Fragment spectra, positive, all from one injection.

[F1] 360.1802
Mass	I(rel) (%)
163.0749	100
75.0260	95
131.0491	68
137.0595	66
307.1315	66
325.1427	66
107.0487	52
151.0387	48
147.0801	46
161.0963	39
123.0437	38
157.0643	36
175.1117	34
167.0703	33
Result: Likely formula C20H22O5 ([M+NH4]+, ion C20H26NO5+). (p = 0.82). Retention 608 s.
Assigned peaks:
- 325.1427: C20H21O4+
- 175.1117: C12H15O+
- 167.0703: C9H11O3+
- 163.0749: C10H11O2+
- 161.0963: C11H13O+
- 157.0643: C11H9O+
- 151.0387: C8H7O3+
- 147.0801: C10H11O+
- 137.0595: C8H9O2+
- 131.0491: C9H7O+
- 123.0437: C7H7O2+
- 107.0487: C7H7O+

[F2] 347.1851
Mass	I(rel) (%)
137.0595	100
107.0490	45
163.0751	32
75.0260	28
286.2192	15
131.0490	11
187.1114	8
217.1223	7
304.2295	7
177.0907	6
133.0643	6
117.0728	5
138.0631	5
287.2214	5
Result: Likely formula C20H26O5 ([M+H]+, ion C20H27O5+). (p = 0.86). Retention 587 s.
Ranked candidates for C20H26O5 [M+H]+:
- COc1cc(CCC(O)CC(O)CCc2ccc(O)cc2)ccc1O (21%)
- COc1cc(CC(C)OC(C)Cc2ccc(O)c(OC)c2)ccc1O (3%)
- none of these (76%)
Assigned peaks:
- 217.1223: C14H17O2+
- 187.1114: C13H15O+
- 177.0907: C11H13O2+
- 163.0751: C10H11O2+
- 137.0595: C8H9O2+
- 133.0643: C9H9O+
- 131.0490: C9H7O+
- 107.0490: C7H7O+

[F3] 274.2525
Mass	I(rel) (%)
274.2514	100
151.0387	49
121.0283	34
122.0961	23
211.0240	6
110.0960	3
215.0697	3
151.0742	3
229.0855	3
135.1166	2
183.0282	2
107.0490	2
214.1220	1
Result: Composition C19H32N+; not identified further. A better scan would help confirm this. Retention 586 s.

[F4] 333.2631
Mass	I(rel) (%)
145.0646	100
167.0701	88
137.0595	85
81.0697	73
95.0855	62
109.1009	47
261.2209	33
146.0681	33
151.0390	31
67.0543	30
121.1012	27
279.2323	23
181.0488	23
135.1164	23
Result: Likely formula C18H36O5 ([M+H]+, ion C18H37O5+). (p = 0.91). Retention 597 s.
Assigned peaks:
- 279.2323: C18H31O2+
- 261.2209: C18H29O+
- 137.0595: C8H9O2+
- 135.1164: C10H15+
- 121.1012: C9H13+
- 109.1009: C8H13+
- 95.0855: C7H11+
- 81.0697: C6H9+
- 67.0543: C5H7+

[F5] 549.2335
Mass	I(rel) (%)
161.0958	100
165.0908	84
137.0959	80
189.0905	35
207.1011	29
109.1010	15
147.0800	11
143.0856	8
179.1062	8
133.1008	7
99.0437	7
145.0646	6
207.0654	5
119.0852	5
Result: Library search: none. Formula candidates: C28H37O11+, score 0.50. Low-mass fragments fit 165.0908 C10H13O2+, 143.0856 C11H11+, 137.0959 C9H13O+, 133.1008 C10H13+, 109.1010 C8H13+, 99.0437 C5H7O2+. Retention 579 s.

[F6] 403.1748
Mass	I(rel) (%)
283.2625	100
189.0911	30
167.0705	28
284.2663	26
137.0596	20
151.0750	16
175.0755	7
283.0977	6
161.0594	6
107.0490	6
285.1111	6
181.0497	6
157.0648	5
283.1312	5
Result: Ion formula probably C22H27O7+. Much of the strong signal is not assigned to this ion. Retention 604 s.

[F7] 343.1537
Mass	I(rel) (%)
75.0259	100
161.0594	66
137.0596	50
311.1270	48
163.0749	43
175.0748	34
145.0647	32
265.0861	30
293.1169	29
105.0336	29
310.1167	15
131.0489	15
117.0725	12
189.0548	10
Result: Likely formula C20H22O5 ([M+H]+, ion C20H23O5+). (p = 0.71). Retention 599 s.
Assigned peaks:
- 311.1270: C19H19O4+
- 293.1169: C19H17O3+
- 265.0861: C17H13O3+
- 189.0548: C11H9O3+
- 175.0748: C11H11O2+
- 163.0749: C10H11O2+
- 161.0594: C10H9O2+
- 145.0647: C10H9O+
- 137.0596: C8H9O2+
- 131.0489: C9H7O+
- 105.0336: C7H5O+

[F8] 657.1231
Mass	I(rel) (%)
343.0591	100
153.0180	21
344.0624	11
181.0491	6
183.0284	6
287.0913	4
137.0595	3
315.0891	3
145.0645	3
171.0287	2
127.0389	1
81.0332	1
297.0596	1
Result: Ion formula probably C34H25O14+. (p = 0.83). Retention 584 s.
Assigned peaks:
- 343.0591: C21H11O5+
- 287.0913: C16H15O5+
- 183.0284: C8H7O5+
- 181.0491: C9H9O4+
- 153.0180: C7H5O4+

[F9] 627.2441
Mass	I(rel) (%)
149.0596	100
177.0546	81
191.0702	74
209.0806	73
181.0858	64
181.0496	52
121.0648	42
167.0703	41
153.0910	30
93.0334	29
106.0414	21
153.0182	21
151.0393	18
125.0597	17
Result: Ion formula probably C33H39O12+. (p = 0.59). Retention 590 s.
Assigned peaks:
- 209.0806: C11H13O4+
- 191.0702: C11H11O3+
- 181.0858: C10H13O3+
- 181.0496: C9H9O4+
- 177.0546: C10H9O3+
- 167.0703: C9H11O3+
- 153.0910: C9H13O2+
- 153.0182: C7H5O4+
- 151.0393: C8H7O3+
- 149.0596: C9H9O2+
- 125.0597: C7H9O2+
- 121.0648: C8H9O+
- 106.0414: C7H6O+•
- 93.0334: C6H5O+

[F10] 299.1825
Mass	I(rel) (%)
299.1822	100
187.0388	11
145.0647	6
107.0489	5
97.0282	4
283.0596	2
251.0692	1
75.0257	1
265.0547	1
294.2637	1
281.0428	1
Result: Composition C14H28NaO5+; not identified further. Another ion of the same compound would help confirm this. Retention 611 s.

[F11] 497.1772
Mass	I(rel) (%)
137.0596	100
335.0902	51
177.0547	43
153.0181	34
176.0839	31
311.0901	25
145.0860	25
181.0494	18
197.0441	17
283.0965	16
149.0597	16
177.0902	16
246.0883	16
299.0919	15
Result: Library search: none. Formula: undetermined. Low-mass fragments fit 145.0860 C7H13O3+, 137.0596 C8H9O2+. Retention 581 s.

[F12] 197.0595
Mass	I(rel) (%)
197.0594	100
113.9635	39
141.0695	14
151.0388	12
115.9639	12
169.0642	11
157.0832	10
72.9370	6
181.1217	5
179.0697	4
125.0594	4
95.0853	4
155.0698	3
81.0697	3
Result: Reads as calcium adduct ion (CaC7H13N2O2+). (p = 0.52). Retention 609 s.

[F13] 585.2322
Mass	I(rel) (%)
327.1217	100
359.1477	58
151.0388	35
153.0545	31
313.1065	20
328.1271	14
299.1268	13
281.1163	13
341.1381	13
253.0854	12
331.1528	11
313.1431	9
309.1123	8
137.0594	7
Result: Likely formula C31H36O11 ([M+H]+, ion C31H37O11+). (p = 0.86). Retention 587 s.
Ranked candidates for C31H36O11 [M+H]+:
- COc1cc(C(=O)C(CO)Oc2c(OC)cc(C3Oc4c(OC)cc(CCCO)cc4C3CO)cc2OC)ccc1O (in silico) (17%)
- COC1=CC2(C=C(OC)C1=O)C(CO)C(c1ccc(O)c(OC)c1)OC2C(CO)Oc1ccc(C=CCO)cc1OC (3%)
- none of these (80%)
Assigned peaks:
- 359.1477: C20H23O6+
- 341.1381: C20H21O5+
- 331.1528: C19H23O5+
- 327.1217: C19H19O5+
- 313.1431: C19H21O4+
- 313.1065: C18H17O5+
- 309.1123: C19H17O4+
- 299.1268: C18H19O4+
- 281.1163: C18H17O3+
- 253.0854: C16H13O3+
- 153.0545: C8H9O3+
- 151.0388: C8H7O3+
- 137.0594: C8H9O2+

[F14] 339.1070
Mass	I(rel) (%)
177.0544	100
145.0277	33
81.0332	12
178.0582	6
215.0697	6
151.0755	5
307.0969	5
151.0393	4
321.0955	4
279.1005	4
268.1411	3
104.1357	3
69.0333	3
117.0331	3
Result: Tentatively HY-N2723, COc1cc(C=CC(=O)OCC2OC(O)C(O)C(O)C2O)ccc1O or a related isomer (C16H20O9, [M+H-H2O]+). (p = 0.50). Retention 584 s.
Ranked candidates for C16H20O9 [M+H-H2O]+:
- HY-N2723, COc1cc(C=CC(=O)OCC2OC(O)C(O)C(O)C2O)ccc1O (19%)
- Feruloyl Hexoside, COc1cc(C=CC(=O)OC2OC(CO)C(O)C(O)C2O)ccc1O (14%)
- none of these (67%)
Assigned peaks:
- 215.0697: C13H11O3+
- 177.0544: C10H9O3+
- 151.0755: C9H11O2+
- 145.0277: C9H5O2+
- 81.0332: C5H5O+

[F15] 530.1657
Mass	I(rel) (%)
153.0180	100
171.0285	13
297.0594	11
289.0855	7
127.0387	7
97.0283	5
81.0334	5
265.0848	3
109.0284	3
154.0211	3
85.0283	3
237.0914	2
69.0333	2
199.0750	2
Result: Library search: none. Formula candidates: C26H28NO11+, score 0.89. If C26H28NO11+: main product ions: 297.0594 C13H13O8+, 289.0855 C19H13O3+, 171.0285 C7H7O5+, 153.0180 C7H5O4+, 127.0387 C6H7O3+, 97.0283 C5H5O2+, 81.0334 C5H5O+. Retention 592 s.

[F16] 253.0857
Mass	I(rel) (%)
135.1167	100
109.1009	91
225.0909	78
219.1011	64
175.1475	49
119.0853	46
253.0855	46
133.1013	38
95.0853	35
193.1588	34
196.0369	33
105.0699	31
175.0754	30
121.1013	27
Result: Ion formula probably C16H13O3+. Retention 584 s.

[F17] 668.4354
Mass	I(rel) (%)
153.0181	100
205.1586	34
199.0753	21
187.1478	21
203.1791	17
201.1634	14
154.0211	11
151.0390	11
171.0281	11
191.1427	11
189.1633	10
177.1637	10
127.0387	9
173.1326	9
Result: Tentatively CC1(C)CCC2(C(=O)OC3OC(CO)C(O)C(O)C3O)CCC3(C)C(=CCC4C5(C)CC(O)C(O)C(C)(C)C5CCC43C)C2C1O or a related isomer (C36H58O10, [M+NH4]+). Likely class: Prenol lipids. (p = 0.57). Retention 589 s.
Assigned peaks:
- 205.1586: C14H21O+
- 203.1791: C15H23+
- 201.1634: C15H21+
- 199.0753: C13H11O2+
- 191.1427: C13H19O+
- 189.1633: C14H21+
- 187.1478: C14H19+
- 177.1637: C13H21+
- 173.1326: C13H17+
- 171.0281: C7H7O5+
- 153.0181: C7H5O4+
- 151.0390: C8H7O3+
- 127.0387: C6H7O3+

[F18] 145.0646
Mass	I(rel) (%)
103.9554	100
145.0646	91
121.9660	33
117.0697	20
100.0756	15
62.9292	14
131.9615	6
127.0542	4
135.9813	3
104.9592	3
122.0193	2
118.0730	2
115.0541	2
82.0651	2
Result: Composition C10H9O+; not identified further. A better scan would help confirm this. Much of the strong signal is not assigned to this ion. Retention 585 s.

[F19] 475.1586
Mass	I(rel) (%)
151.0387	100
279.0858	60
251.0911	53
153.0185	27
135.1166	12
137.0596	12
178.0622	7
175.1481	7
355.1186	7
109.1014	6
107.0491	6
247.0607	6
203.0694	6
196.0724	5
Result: Ion formula probably C24H27O10+. (p = 0.82). Retention 582 s.
Assigned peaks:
- 279.0858: C14H15O6+
- 251.0911: C13H15O5+
- 247.0607: C13H11O5+
- 203.0694: C12H11O3+
- 175.1481: C13H19+
- 153.0185: C7H5O4+
- 151.0387: C8H7O3+
- 137.0596: C8H9O2+
- 135.1166: C10H15+
- 109.1014: C8H13+
- 107.0491: C7H7O+

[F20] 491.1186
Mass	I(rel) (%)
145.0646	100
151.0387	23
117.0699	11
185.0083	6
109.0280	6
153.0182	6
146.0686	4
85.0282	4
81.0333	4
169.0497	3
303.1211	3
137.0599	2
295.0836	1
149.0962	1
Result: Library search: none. Formula: undetermined. Low-mass fragments fit 117.0699 C9H9+, 109.0280 C6H5O2+. Retention 576 s.

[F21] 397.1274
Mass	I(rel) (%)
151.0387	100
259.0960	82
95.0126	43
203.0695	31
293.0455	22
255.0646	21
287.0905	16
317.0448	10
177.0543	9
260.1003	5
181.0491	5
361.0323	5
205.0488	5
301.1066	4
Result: Ion formula probably C22H21O7+. Another ion of the same compound would help confirm this. (p = 0.76). Retention 602 s.
Assigned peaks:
- 301.1066: C17H17O5+
- 287.0905: C16H15O5+
- 259.0960: C15H15O4+
- 255.0646: C15H11O4+
- 205.0488: C11H9O4+
- 203.0695: C12H11O3+
- 181.0491: C9H9O4+
- 177.0543: C10H9O3+
- 151.0387: C8H7O3+
- 95.0126: C5H3O2+

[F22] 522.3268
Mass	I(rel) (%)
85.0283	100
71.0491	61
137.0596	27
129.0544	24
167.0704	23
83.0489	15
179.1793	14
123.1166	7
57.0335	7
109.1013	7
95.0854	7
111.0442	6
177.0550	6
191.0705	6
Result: Ion formula probably C25H48NO10+. (p = 0.83). Retention 595 s.
Assigned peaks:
- 191.0705: C11H11O3+
- 179.1793: C13H23+
- 177.0550: C10H9O3+
- 167.0704: C9H11O3+
- 137.0596: C8H9O2+
- 129.0544: C6H9O3+
- 123.1166: C9H15+
- 111.0442: C6H7O2+
- 109.1013: C8H13+
- 95.0854: C7H11+
- 85.0283: C4H5O2+
- 83.0489: C5H7O+
- 71.0491: C4H7O+
- 57.0335: C3H5O+

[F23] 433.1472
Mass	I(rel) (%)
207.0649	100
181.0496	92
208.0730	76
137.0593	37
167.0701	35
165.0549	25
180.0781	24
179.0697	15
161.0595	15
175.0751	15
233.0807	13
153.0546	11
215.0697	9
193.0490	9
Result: Likely formula C22H24O9 ([M+H]+, ion C22H25O9+). (p = 0.87). Retention 590 s.
Ranked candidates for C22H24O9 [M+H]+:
- COc1cc(C(=O)C(CO)Oc2c(OC)cc(C=CC=O)cc2OC)cc(OC)c1O (in silico) (16%)
- COc1cc(C(C)=O)ccc1OC(CO)C(=O)c1cc(OC)c(OC(C)=O)c(OC)c1 (6%)
- none of these (78%)
Assigned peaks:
- 233.0807: C13H13O4+
- 215.0697: C13H11O3+
- 208.0730: C11H12O4+•
- 207.0649: C11H11O4+
- 193.0490: C10H9O4+
- 181.0496: C9H9O4+
- 180.0781: C10H12O3+•
- 179.0697: C10H11O3+
- 175.0751: C11H11O2+
- 167.0701: C9H11O3+
- 165.0549: C9H9O3+
- 161.0595: C10H9O2+
- 153.0546: C8H9O3+
- 137.0593: C8H9O2+

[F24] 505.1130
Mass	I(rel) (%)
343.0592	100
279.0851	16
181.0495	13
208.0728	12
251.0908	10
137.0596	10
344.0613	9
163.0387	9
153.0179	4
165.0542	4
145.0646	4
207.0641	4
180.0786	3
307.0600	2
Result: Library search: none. Formula: undetermined. Precursor loses C6H10O5 to 343.0592. Low-mass fragments fit 137.0596 C8H9O2+. Retention 580 s.

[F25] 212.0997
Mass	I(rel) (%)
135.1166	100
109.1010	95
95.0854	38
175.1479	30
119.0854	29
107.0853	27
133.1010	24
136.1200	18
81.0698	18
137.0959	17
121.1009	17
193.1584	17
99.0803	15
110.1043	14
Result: Ion formula probably C11H15O4+. The selected precursor is its M+1 isotope peak. (p = 0.75). Retention 576 s.

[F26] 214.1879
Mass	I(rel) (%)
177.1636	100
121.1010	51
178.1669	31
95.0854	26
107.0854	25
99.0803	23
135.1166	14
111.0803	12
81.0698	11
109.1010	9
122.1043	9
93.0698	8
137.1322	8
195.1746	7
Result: Likely formula C13H24O2 ([M+H]+, ion C13H25O2+). The selected precursor is its M+1 isotope peak. (p = 0.85). Retention 577 s.

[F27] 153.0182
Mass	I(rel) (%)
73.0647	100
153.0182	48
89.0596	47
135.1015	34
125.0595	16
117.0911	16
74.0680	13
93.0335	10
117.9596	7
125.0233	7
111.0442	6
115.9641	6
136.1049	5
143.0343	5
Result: Ion formula probably C7H5O4+. Much of the strong signal is not assigned to this ion. Retention 593 s.

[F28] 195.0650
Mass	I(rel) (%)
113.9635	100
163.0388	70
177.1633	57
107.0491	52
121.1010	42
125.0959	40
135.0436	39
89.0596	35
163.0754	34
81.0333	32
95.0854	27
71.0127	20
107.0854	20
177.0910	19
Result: Composition C10H11O4+; not identified further. Possibly formed in the source. Retention 594 s.

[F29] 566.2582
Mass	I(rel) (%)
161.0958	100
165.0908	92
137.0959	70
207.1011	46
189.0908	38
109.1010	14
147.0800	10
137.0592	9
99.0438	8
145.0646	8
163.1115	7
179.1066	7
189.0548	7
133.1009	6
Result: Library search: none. Formula candidates: C28H40NO11+, score 0.69. Top candidate: [M+NH4]+ of C28H36O11. If C28H40NO11+: main product ions: 207.1011 C12H15O3+, 189.0908 C12H13O2+, 189.0548 C11H9O3+, 179.1066 C11H15O2+, 165.0908 C10H13O2+, 163.1115 C11H15O+, 161.0958 C11H13O+, 147.0800 C10H11O+, 145.0646 C10H9O+, 137.0959 C9H13O+, 137.0592 C8H9O2+, 133.1009 C10H13+, 109.1010 C8H13+, 99.0438 C5H7O2+. Retention 579 s.

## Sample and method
Organisms in the study include: Aspergillaceae sp., Meruliaceae sp.
MS platform: Q Exactive Plus
Preparation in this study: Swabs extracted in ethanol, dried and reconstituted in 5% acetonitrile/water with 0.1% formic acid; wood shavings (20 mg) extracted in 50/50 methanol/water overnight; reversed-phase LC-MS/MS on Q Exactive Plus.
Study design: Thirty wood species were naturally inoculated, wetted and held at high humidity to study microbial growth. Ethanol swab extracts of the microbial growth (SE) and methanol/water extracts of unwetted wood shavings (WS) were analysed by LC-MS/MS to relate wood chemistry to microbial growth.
Extract: 50/50 methanol/water
Material: unwetted wood shavings
Study: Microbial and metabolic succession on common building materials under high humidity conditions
